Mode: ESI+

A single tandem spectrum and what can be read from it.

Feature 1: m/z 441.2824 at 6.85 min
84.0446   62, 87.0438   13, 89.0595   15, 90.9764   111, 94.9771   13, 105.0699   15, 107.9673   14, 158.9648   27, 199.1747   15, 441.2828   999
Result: Best ion formula, uncertain: C22H42NaO7+. This ion alone may not settle the call.
